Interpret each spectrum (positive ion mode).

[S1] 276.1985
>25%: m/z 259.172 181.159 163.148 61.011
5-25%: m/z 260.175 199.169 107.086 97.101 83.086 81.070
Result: Tentative composition C14H30NO2S+. This scan alone may not settle the call. Confidence 0.72. RT = 4.2 min.
Peak assignments: 61.011: C2H5S+; 81.070: C6H9+ (C8H21NO2S lost); 83.086: C6H11+ (C8H19NO2S lost); 97.101: C7H13+ (C7H17NO2S lost); 107.086: C8H11+ (C6H19NO2S lost); 163.148: C12H19+ (C2H11NO2S lost); 181.159: C12H21O+ (C2H9NOS lost); 199.169: C12H23O2+ (C2H7NS lost); 259.172: C14H27O2S+ (NH3 lost)

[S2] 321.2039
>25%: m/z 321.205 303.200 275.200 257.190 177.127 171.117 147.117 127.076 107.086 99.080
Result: Likely formula C19H28O4 ([M+H]+, ion C19H29O4+). Confidence 0.72. RT = 4.2 min.
Peak assignments: 99.080: C6H11O+; 107.086: C8H11+; 127.076: C7H11O2+ (C12H18O2 lost); 147.117: C11H15+ (C8H14O4 lost); 171.117: C13H15+ (C6H14O4 lost); 177.127: C12H17O+ (C7H12O3 lost); 257.190: C18H25O+ (CH2O2 + H2O lost); 275.200: C18H27O2+ (CH2O2 lost); 321.205: C19H29O4+ (precursor)

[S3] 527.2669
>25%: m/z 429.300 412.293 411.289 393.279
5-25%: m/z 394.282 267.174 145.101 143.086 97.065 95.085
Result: Likely formula C27H42O8S ([M+H]+, ion C27H43O8S+). Class: Steroids and steroid derivatives. Confidence 0.76. RT = 4.2 min.
Peak assignments: 95.085: C7H11+; 97.065: C6H9O+; 143.086: C11H11+; 145.101: C11H13+; 267.174: C19H23O+; 429.300: C27H41O4+ (H2O4S lost)

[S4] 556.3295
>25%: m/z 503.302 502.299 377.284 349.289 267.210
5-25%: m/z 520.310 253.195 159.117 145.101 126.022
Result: Likely formula C29H49NO7S ([M+H]+, ion C29H50NO7S+). Class: Steroids and steroid derivatives. Confidence 0.86. RT = 4.2 min.
Peak assignments: 126.022: C2H8NO3S+; 145.101: C11H13+; 159.117: C12H15+; 253.195: C19H25+; 267.210: C20H27+; 349.289: C26H37+; 377.284: C27H37O+ (C2H13NO6S lost); 502.299: C29H44NO4S+ (3 H2O lost); 520.310: C29H46NO5S+ (2 H2O lost)

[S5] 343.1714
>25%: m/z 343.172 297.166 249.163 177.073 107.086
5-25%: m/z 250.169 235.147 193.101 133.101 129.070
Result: Tentative composition C21H27O2S+. Confidence 0.58. RT = 4.1 min.
Peak assignments: 107.086: C8H11+; 129.070: C10H9+; 133.101: C10H13+; 177.073: C11H13S+ (C10H14O2 lost); 193.101: C15H13+ (C6H14O2S lost); 235.147: C18H19+ (C3H8O2S lost); 249.163: C19H21+ (C2H6O2S lost); 297.166: C20H25S+ (CH2O2 lost); 343.172: C21H27O2S+ (precursor)

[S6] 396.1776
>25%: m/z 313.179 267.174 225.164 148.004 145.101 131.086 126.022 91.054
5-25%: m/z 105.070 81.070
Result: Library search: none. Candidate ion formulas, none certain: C16H31NO8P+, score 0.43. Fragments with one fitting formula: 145.101 C11H13+, 131.086 C10H11+, 105.070 C8H9+, 91.054 C7H7+, 81.070 C6H9+. Commonly read as 91.054 (benzyl or tropylium), though other structures fit. RT = 4.1 min

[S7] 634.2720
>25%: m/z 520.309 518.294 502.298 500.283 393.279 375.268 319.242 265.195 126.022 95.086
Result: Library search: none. No formula scored well. Fragments with one fitting formula: 95.086 C7H11+. RT = 4.3 min

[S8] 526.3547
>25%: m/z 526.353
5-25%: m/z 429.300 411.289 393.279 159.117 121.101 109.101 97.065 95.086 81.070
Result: Tentative composition C32H48NO5+. Another ion of the same compound would help confirm this. Confidence 0.57. RT = 4.2 min.
Peak assignments: 81.070: C6H9+; 95.086: C7H11+; 97.065: C6H9O+; 109.101: C8H13+; 121.101: C9H13+; 159.117: C12H15+; 393.279: C27H37O2+ (C5H11NO3 lost); 411.289: C27H39O3+ (C5H9NO2 lost); 429.300: C27H41O4+ (C5H7NO lost); 526.353: C32H48NO5+ (precursor)

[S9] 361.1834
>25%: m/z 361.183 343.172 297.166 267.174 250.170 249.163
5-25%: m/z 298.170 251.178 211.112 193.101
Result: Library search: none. Candidate ion formulas, none certain: C21H29O3S+, score 0.50. If C21H29O3S+: fragment formulas: 343.172 C21H27O2S+, 297.166 C20H25S+, 267.174 C19H23O+, 251.178 C19H23+, 249.163 C19H21+, 211.112 C15H15O+, 193.101 C15H13+. Losses from the precursor: H2O to 343.172, CH2O2 + H2O to 297.166. RT = 4.1 min

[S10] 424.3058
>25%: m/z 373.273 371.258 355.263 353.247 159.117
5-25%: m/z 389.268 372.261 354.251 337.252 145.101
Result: Ion formula C24H42NO5+; adduct and structure open. Class: Steroids and steroid derivatives. Confidence 1.00. RT = 4.1 min.
Peak assignments: 145.101: C11H13+; 159.117: C12H15+; 353.247: C24H33O2+ (H9NO3 lost); 371.258: C24H35O3+ (2 H2O + NH3 lost); 389.268: C24H37O4+ (H2O + NH3 lost)

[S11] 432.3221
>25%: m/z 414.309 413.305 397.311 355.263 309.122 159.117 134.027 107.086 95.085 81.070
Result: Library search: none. No formula scored well. Fragments with one fitting formula: 159.117 C12H15+, 107.086 C8H11+, 95.085 C7H11+, 81.070 C6H9+. RT = 4.1 min

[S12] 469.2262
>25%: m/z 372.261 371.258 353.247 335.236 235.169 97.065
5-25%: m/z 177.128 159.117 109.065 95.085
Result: Likely formula C24H36O7S ([M+H]+, ion C24H37O7S+). Class: Steroids and steroid derivatives. Confidence 0.89. RT = 4.2 min.
Peak assignments: 95.085: C7H11+; 97.065: C6H9O+; 109.065: C7H9O+; 159.117: C12H15+; 177.128: C12H17O+; 235.169: C15H23O2+; 371.258: C24H35O3+ (H2O4S lost)

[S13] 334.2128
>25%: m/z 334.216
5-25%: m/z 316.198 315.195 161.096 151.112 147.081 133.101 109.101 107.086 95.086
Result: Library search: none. No formula scored well. Fragments with one fitting formula: 133.101 C10H13+, 109.101 C8H13+, 107.086 C8H11+, 95.086 C7H11+. RT = 4.2 min

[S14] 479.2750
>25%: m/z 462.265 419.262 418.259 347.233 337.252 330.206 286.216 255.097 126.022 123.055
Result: Tentative composition C25H39N2O7+. Confidence 0.74. RT = 4.1 min.
Peak assignments: 123.055: C6H7N2O+; 255.097: C11H15N2O5+; 286.216: C19H28NO+ (C6H11NO6 lost); 330.206: C20H28NO3+ (C5H11NO4 lost); 337.252: C24H33O+ (CH6N2O6 lost); 347.233: C20H31N2O3+ (C5H8O4 lost); 418.259: C24H36NO5+ (CH3NO2 lost)

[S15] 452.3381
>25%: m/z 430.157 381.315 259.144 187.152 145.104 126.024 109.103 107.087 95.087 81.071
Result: Ion formula C26H46NO5+; adduct and structure open. This scan alone may not settle the call. Some main peaks are unassigned, so the spectrum may be mixed. RT = 4.1 min

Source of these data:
Organism or sample type: Mus musculus
MS platform: Q-Exactive
Preparation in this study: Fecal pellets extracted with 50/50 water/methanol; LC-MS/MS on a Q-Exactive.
This injection: medium: high-fat diet; time: collection 2; material: feces; latitude and longitude as deposited: 32.84 N, 117.26 W; dose: 6 weeks; setting: On counter; treatment: room air control; cage: 7; genotype: LDLR knockout; extract: 50/50 water/methanol
Data set: Mouse Fecal Metabolites
Accession: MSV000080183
